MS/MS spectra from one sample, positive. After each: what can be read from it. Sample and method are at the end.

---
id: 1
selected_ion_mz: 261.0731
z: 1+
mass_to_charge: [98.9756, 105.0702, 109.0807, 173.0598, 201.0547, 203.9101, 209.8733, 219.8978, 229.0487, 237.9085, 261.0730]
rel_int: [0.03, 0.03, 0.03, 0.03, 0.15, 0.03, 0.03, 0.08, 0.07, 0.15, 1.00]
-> Ion formula C12H14NaO5+; adduct and structure open. This scan alone may not settle the call. Elutes at 4.1 min.

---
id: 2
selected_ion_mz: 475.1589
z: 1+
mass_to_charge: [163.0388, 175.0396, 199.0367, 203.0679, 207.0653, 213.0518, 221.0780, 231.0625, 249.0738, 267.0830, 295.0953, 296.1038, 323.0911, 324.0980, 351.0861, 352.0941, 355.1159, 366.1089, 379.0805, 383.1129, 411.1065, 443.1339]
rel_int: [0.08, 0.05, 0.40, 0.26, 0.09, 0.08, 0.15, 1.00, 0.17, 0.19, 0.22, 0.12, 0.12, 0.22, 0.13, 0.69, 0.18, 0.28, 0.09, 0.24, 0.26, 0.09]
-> Ion formula probably C22H28NaO10+. This ion alone may not settle the call. Confidence 0.73. Elutes at 4.0 min.
Peaks:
  163.0388 C9H7O3+
  175.0396 C10H7O3+
  199.0367 C10H8NaO3+
  203.0679 C10H12NaO3+
  207.0653 C11H11O4+
  213.0518 C11H10NaO3+
  221.0780 C10H14NaO4+
  231.0625 C11H12NaO4+
  249.0738 C11H14NaO5+
  295.0953 C16H16NaO4+ loss of C6H12O6
  323.0911 C19H15O5+ loss of C3H13NaO5
  324.0980 C17H17NaO5+•
  351.0861 C20H15O6+ loss of C2H13NaO4
  352.0941 C20H16O6+•
  355.1159 C18H20NaO6+ loss of C4H8O4
  383.1129 C21H19O7+ loss of CH9NaO3

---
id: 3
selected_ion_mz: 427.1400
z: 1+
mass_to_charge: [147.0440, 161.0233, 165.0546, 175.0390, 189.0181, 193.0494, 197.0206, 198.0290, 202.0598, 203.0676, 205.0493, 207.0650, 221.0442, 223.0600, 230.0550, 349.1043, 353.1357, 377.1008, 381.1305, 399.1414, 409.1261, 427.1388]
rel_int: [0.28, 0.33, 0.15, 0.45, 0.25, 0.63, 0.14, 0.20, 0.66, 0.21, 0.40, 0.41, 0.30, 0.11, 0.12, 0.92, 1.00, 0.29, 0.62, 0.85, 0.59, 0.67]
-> Reads as metal adduct ion. Confidence 0.52. Elutes at 4.0 min.

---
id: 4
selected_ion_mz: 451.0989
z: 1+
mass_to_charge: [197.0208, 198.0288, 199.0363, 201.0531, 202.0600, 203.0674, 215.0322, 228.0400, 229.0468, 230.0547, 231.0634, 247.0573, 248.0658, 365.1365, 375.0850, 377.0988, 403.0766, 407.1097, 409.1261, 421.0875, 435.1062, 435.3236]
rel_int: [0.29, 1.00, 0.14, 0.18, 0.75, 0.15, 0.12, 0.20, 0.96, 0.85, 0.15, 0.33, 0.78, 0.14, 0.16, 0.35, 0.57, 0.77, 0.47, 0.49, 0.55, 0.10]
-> Reads as metal adduct ion. Confidence 0.55. Elutes at 4.3 min.

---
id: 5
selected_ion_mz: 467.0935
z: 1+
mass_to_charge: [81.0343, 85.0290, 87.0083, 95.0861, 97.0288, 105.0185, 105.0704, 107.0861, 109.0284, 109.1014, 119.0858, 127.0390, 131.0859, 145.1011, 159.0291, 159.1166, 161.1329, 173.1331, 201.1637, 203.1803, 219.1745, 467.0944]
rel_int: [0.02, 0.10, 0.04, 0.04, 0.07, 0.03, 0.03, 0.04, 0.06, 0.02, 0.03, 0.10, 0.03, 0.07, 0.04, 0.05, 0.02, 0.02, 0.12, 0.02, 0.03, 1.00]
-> Small ions: 173.1331 C13H17+, 161.1329 C12H17+, 159.1166 C12H15+, 159.0291 C6H7O5+, 145.1011 C11H13+, 131.0859 C10H11+, 127.0390 C6H7O3+, 119.0858 C9H11+, 109.1014 C8H13+, 109.0284 C6H5O2+, 107.0861 C8H11+, 105.0704 C8H9+, 105.0185 C3H5O4+, 97.0288 C5H5O2+, 95.0861 C7H11+, 87.0083 C3H3O3+, 85.0290 C4H5O2+. Formula candidates: C20H23N2O7S2+ (96% of fragment height); C17H24O13P+ (96% of fragment height). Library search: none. Elutes at 4.3 min.

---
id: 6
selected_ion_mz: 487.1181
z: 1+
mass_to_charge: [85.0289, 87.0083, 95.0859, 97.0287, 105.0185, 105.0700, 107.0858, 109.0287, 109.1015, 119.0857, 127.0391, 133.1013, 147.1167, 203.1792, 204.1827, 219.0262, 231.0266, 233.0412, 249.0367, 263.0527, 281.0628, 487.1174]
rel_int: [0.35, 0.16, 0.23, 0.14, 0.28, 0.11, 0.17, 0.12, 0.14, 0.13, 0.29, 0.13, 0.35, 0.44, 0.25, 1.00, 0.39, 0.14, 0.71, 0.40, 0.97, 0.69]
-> Small ions: 147.1167 C11H15+, 133.1013 C10H13+, 127.0391 C6H7O3+, 119.0857 C9H11+, 109.1015 C8H13+, 109.0287 C6H5O2+, 107.0858 C8H11+, 105.0700 C8H9+, 105.0185 C3H5O4+, 97.0287 C5H5O2+, 95.0859 C7H11+, 87.0083 C3H3O3+, 85.0289 C4H5O2+. Formula candidates: C26H24NaO6S+ (92% of fragment height). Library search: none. Elutes at 4.0 min.

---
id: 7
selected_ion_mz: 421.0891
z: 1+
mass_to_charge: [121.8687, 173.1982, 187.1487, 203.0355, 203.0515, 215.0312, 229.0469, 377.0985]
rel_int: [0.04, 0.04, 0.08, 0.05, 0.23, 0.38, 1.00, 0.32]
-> Ion formula probably C21H18NaO8+. This ion alone may not settle the call. Confidence 0.64. Elutes at 4.1 min.
Peaks:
  215.0312 C10H8NaO4+
  229.0469 C11H10NaO4+ loss of C10H8O4

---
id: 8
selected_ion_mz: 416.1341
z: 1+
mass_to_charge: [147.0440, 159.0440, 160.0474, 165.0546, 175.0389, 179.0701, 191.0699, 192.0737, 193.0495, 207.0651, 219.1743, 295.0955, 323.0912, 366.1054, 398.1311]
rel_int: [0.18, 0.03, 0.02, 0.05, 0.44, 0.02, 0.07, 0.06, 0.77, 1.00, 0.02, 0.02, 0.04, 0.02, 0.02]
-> Likely formula C21H18O8 ([M+NH4]+, ion C21H22NO8+). Confidence 0.86. Elutes at 4.1 min.
Peaks:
  147.0440 C9H7O2+
  165.0546 C9H9O3+
  175.0389 C10H7O3+
  191.0699 C11H11O3+
  193.0495 C10H9O4+
  207.0651 C11H11O4+
  323.0912 C19H15O5+ loss of C2H7NO3

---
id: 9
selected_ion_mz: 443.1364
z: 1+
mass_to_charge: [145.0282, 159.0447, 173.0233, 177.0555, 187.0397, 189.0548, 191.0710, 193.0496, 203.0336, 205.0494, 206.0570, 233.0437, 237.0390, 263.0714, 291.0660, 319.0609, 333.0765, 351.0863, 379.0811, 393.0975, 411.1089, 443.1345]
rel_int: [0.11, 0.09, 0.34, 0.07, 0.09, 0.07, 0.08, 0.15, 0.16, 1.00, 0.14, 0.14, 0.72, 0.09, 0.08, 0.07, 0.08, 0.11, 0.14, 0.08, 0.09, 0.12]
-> Reads as metal adduct ion. Confidence 0.62. Elutes at 4.2 min.

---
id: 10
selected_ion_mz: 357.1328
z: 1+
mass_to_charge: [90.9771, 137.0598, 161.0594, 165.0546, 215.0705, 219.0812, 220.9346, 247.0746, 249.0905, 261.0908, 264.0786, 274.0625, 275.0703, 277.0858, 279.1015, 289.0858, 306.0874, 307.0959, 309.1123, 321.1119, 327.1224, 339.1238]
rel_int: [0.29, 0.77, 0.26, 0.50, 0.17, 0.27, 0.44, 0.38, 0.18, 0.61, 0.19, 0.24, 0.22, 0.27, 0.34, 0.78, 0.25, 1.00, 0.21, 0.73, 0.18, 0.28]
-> Ion formula C20H21O6+; adduct and structure open. Confidence 1.00. Elutes at 4.2 min.
Peaks:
  137.0598 C8H9O2+
  161.0594 C10H9O2+ loss of C10H12O4
  165.0546 C9H9O3+ loss of C11H12O3
  215.0705 C13H11O3+ loss of C7H10O3
  219.0812 C16H11O+ loss of C4H10O5
  249.0905 C17H13O2+ loss of C3H8O4
  261.0908 C18H13O2+ loss of C2H8O4
  264.0786 C17H12O3+•
  274.0625 C18H10O3+•
  275.0703 C18H11O3+ loss of C2H10O3
  277.0858 C18H13O3+ loss of C2H8O3
  279.1015 C18H15O3+ loss of C2H6O3
  289.0858 C19H13O3+ loss of CH8O3
  309.1123 C19H17O4+ loss of CH4O2
  321.1119 C20H17O4+ loss of 2 H2O
  327.1224 C19H19O5+ loss of CH2O
  339.1238 C20H19O5+ loss of H2O

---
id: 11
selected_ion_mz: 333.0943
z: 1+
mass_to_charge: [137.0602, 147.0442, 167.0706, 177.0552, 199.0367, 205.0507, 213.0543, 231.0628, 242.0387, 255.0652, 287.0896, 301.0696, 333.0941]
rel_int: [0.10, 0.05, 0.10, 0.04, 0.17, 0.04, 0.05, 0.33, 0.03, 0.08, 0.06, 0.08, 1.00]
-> Likely formula C15H18O7 ([M+Na]+, ion C15H18NaO7+). Confidence 0.83. Elutes at 4.0 min.
Peaks:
  137.0602 C8H9O2+ loss of C7H9NaO5
  147.0442 C9H7O2+ loss of C6H11NaO5
  167.0706 C9H11O3+ loss of C6H7NaO4
  177.0552 C10H9O3+ loss of C5H9NaO4
  199.0367 C10H8NaO3+ loss of C5H10O4
  205.0507 C11H9O4+ loss of C4H9NaO3
  213.0543 C13H9O3+ loss of C2H9NaO4
  231.0628 C11H12NaO4+ loss of C4H6O3
  255.0652 C15H11O4+ loss of H7NaO3
  287.0896 C14H16NaO5+ loss of CH2O2
  301.0696 C14H14NaO6+ loss of CH4O
  333.0941 C15H18NaO7+ (precursor)

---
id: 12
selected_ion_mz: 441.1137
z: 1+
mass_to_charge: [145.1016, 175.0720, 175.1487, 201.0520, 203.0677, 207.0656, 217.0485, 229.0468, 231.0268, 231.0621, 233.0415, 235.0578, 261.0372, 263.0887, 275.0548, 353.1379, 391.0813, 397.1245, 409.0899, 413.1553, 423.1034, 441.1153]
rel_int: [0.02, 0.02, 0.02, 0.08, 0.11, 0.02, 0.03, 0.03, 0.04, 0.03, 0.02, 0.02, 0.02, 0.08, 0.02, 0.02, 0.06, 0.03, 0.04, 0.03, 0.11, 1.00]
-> Likely formula C21H22O9 ([M+Na]+, ion C21H22NaO9+). This scan alone may not settle the call. Confidence 0.78. Elutes at 4.0 min.
Peaks:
  145.1016 C11H13+
  175.1487 C13H19+
  201.0520 C10H10NaO3+
  203.0677 C10H12NaO3+
  207.0656 C11H11O4+
  217.0485 C10H10NaO4+
  229.0468 C11H10NaO4+
  231.0268 C10H8NaO5+
  233.0415 C10H10NaO5+
  235.0578 C10H12NaO5+
  261.0372 C11H10NaO6+ loss of C10H12O3
  263.0887 C12H16NaO5+ loss of C9H6O4
  275.0548 C14H11O6+ loss of C7H11NaO3
  409.0899 C20H18NaO8+ loss of CH4O
  441.1153 C21H22NaO9+ (precursor)

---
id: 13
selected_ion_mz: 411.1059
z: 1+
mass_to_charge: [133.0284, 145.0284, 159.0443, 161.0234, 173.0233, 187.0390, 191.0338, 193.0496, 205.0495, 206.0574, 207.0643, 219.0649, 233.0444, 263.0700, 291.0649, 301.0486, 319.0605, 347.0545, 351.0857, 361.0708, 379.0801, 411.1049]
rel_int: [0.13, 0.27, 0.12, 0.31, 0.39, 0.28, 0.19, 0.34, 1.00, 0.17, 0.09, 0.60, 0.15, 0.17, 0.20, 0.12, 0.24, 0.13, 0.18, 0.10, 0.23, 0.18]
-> Ion formula probably C22H19O8+. Confidence 0.50. Elutes at 4.2 min.
Peaks:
  133.0284 C8H5O2+
  145.0284 C9H5O2+
  159.0443 C10H7O2+
  161.0234 C9H5O3+
  187.0390 C11H7O3+
  191.0338 C10H7O4+
  193.0496 C10H9O4+
  205.0495 C11H9O4+
  206.0574 C11H10O4+•
  219.0649 C12H11O4+ loss of C10H8O4
  233.0444 C12H9O5+ loss of C10H10O3
  263.0700 C17H11O3+ loss of C5H8O5
  291.0649 C18H11O4+ loss of C4H8O4
  319.0605 C19H11O5+ loss of C3H8O3
  347.0545 C20H11O6+ loss of C2H8O2
  361.0708 C21H13O6+ loss of CH6O2
  411.1049 C22H19O8+ (precursor)

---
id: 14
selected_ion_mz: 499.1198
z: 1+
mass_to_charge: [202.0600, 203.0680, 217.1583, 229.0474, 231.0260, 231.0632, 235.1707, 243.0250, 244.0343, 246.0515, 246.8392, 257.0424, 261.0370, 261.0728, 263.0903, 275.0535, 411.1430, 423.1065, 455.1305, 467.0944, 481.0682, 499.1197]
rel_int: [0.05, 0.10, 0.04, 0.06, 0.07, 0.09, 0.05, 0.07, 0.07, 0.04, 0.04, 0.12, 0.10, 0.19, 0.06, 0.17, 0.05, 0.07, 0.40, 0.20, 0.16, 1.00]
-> Ion formula probably C23H24NaO11+. This scan alone may not settle the call. Confidence 0.72. Elutes at 4.2 min.
Peaks:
  202.0600 C10H11NaO3+•
  203.0680 C10H12NaO3+
  217.1583 C15H21O+
  229.0474 C11H10NaO4+
  231.0260 C10H8NaO5+
  231.0632 C11H12NaO4+
  244.0343 C11H9NaO5+•
  257.0424 C12H10NaO5+
  261.0370 C11H10NaO6+
  261.0728 C12H14NaO5+
  263.0903 C12H16NaO5+
  275.0535 C12H12NaO6+
  411.1430 C21H24NaO7+ loss of C2O4
  423.1065 C21H20NaO8+ loss of C2H4O3
  467.0944 C22H20NaO10+ loss of CH4O
  499.1197 C23H24NaO11+ (precursor)

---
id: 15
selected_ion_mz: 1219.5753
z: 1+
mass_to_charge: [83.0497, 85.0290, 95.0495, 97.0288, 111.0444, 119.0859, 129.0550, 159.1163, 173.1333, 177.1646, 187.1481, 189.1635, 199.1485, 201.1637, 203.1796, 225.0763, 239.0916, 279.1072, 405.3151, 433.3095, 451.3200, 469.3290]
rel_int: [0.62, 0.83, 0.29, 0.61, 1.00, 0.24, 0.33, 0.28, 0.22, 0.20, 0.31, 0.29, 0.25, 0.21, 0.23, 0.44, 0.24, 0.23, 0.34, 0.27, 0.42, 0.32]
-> Tentatively CC1OC(OC2C(OC(=O)C34CCC(C)(C)CC3C3=CCC5C6(C)CC(O)C(OC7OC(CO)C(O)C(OC8OC(CO)C(O)C(O)C8O)C7O)C(C)(C(=O)O)C6CCC5(C)C3(C)CC4)OCC(O)C2O)C(O)C(O)C1OC1OCC(O)C(O)C1O or a related isomer (C58H92O28, [M+H-H2O]+). Class: Prenol lipids. Confidence 0.51. Elutes at 4.0 min.
Peaks:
  83.0497 C5H7O+
  85.0290 C4H5O2+
  95.0495 C6H7O+
  97.0288 C5H5O2+
  111.0444 C6H7O2+
  119.0859 C9H11+
  129.0550 C6H9O3+
  159.1163 C12H15+
  173.1333 C13H17+
  177.1646 C13H21+
  187.1481 C14H19+
  189.1635 C14H21+
  199.1485 C15H19+
  201.1637 C15H21+
  203.1796 C15H23+
  225.0763 C11H13O5+
  239.0916 C12H15O5+
  279.1072 C11H19O8+
  405.3151 C29H41O+
  433.3095 C30H41O2+
  451.3200 C30H43O3+

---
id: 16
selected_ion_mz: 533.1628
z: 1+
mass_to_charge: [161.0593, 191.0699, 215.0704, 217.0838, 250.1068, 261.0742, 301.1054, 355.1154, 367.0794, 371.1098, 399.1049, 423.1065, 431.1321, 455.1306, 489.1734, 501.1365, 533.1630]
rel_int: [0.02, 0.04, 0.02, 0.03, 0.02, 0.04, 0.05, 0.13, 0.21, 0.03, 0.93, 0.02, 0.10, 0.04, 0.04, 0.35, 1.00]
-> Ion formula probably C24H30NaO12+. Confidence 0.79. Elutes at 4.2 min.
Peaks:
  191.0699 C11H11O3+
  301.1054 C15H18NaO5+
  355.1154 C18H20NaO6+ loss of C6H10O6
  367.0794 C18H16NaO7+ loss of C6H14O5
  399.1049 C19H20NaO8+ loss of C5H10O4
  431.1321 C20H24NaO9+ loss of C4H6O3
  455.1306 C22H24NaO9+ loss of C2H6O3
  489.1734 C23H30NaO10+ loss of CO2
  501.1365 C23H26NaO11+ loss of CH4O
  533.1630 C24H30NaO12+ (precursor)

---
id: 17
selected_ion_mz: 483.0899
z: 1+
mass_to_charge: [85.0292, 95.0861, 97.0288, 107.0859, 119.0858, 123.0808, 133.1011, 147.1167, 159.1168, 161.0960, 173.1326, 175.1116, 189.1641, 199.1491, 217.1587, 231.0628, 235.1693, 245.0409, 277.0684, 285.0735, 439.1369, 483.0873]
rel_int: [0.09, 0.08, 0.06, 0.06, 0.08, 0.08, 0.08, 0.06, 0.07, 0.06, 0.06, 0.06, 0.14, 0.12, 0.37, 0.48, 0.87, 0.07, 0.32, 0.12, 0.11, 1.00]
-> Small ions: 173.1326 C13H17+, 161.0960 C11H13O+, 159.1168 C12H15+, 147.1167 C11H15+, 133.1011 C10H13+, 123.0808 C8H11O+, 119.0858 C9H11+, 107.0859 C8H11+, 97.0288 C5H5O2+, 95.0861 C7H11+. Formula candidates: C18H24ClO13+ (83% of fragment height). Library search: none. Elutes at 4.2 min.

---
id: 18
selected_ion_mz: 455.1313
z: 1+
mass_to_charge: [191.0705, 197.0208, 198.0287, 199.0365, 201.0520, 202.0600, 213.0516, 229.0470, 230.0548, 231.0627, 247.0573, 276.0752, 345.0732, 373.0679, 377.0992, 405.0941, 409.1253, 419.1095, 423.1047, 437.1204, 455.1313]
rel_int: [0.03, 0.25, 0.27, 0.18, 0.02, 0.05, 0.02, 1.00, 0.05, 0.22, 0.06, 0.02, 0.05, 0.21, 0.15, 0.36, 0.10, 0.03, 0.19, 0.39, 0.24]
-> Ion formula probably C22H24NaO9+. Confidence 0.66. Elutes at 4.2 min.
Peaks:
  197.0208 C10H6NaO3+
  198.0287 C10H7NaO3+•
  199.0365 C10H8NaO3+
  229.0470 C11H10NaO4+
  231.0627 C11H12NaO4+
  247.0573 C11H12NaO5+
  377.0992 C20H18NaO6+ loss of C2H6O3
  409.1253 C21H22NaO7+ loss of CH2O2
  423.1047 C21H20NaO8+ loss of CH4O
  437.1204 C22H22NaO8+ loss of H2O
  455.1313 C22H24NaO9+ (precursor)

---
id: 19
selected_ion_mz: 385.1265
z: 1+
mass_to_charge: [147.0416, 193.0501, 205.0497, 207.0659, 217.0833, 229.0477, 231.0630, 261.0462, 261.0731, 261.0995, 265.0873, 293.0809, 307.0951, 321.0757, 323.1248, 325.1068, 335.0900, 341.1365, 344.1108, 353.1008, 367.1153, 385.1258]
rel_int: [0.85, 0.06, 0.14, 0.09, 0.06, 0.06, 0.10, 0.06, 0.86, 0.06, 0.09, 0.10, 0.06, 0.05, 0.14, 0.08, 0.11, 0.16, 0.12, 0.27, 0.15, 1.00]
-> Ion formula probably C19H22NaO7+. Confidence 0.72. Elutes at 4.1 min.
Peaks:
  147.0416 C7H8NaO2+
  193.0501 C10H9O4+ loss of C9H13NaO3
  205.0497 C11H9O4+ loss of C8H13NaO3
  207.0659 C11H11O4+ loss of C8H11NaO3
  217.0833 C11H14NaO3+ loss of C8H8O4
  229.0477 C11H10NaO4+ loss of C8H12O3
  231.0630 C11H12NaO4+ loss of C8H10O3
  261.0731 C12H14NaO5+ loss of C7H8O2
  265.0873 C17H13O3+ loss of C2H9NaO4
  293.0809 C18H13O4+ loss of CH9NaO3
  307.0951 C17H16NaO4+ loss of C2H6O3
  325.1068 C19H17O5+ loss of H5NaO2
  341.1365 C18H22NaO5+ loss of CO2
  353.1008 C18H18NaO6+ loss of CH4O
  367.1153 C19H20NaO6+ loss of H2O
  385.1258 C19H22NaO7+ (precursor)

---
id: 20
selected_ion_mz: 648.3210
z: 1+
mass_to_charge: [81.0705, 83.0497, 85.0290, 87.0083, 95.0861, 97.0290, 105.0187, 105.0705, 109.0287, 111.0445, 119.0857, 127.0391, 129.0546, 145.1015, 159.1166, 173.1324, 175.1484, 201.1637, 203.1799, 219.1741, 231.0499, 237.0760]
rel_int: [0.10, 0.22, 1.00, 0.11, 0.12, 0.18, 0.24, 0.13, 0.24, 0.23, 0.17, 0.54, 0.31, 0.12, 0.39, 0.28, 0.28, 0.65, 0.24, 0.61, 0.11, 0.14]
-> Ion formula probably C30H50NO14+. This ion alone may not settle the call. Confidence 0.51. Elutes at 4.0 min.
Peaks:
  81.0705 C6H9+
  83.0497 C5H7O+
  85.0290 C4H5O2+
  87.0083 C3H3O3+
  95.0861 C7H11+
  97.0290 C5H5O2+
  105.0187 C3H5O4+
  105.0705 C8H9+
  109.0287 C6H5O2+
  111.0445 C6H7O2+
  119.0857 C9H11+
  127.0391 C6H7O3+
  129.0546 C6H9O3+
  145.1015 C11H13+
  159.1166 C12H15+
  173.1324 C13H17+
  175.1484 C13H19+
  201.1637 C15H21+
  203.1799 C15H23+
  219.1741 C15H23O+
  231.0499 C9H11O7+
  237.0760 C12H13O5+

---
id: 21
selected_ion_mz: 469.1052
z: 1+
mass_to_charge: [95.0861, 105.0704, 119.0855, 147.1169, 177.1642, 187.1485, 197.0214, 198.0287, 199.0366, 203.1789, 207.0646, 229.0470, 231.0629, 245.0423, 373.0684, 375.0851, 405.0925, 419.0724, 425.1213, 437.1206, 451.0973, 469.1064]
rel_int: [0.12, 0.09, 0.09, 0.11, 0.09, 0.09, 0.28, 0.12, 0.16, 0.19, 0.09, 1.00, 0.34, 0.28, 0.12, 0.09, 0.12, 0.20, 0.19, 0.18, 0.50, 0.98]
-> Small ions: 147.1169 C11H15+, 119.0855 C9H11+, 105.0704 C8H9+, 95.0861 C7H11+. No confident formula. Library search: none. Elutes at 4.1 min.

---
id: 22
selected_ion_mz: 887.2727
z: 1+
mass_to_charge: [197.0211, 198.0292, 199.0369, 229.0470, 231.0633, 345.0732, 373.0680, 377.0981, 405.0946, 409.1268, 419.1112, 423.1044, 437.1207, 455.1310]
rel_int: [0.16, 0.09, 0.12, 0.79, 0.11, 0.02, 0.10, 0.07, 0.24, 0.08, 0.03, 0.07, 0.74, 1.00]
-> Ion formula probably C44H48NaO18+. Confidence 0.70. Elutes at 4.3 min.
Peaks:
  197.0211 C10H6NaO3+
  199.0369 C10H8NaO3+
  229.0470 C11H10NaO4+
  231.0633 C11H12NaO4+
  373.0680 C20H14NaO6+
  405.0946 C21H18NaO7+
  409.1268 C21H22NaO7+
  423.1044 C21H20NaO8+
  437.1207 C22H22NaO8+
  455.1310 C22H24NaO9+

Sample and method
Species: Stachytarpheta cayennensis
Mass spectrometer: Q Exactive
Method: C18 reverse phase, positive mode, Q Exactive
Latitude and longitude as deposited: 21.62 N, 158.01 W
Extract: methanol-water (4:1)
Material: plant
Study: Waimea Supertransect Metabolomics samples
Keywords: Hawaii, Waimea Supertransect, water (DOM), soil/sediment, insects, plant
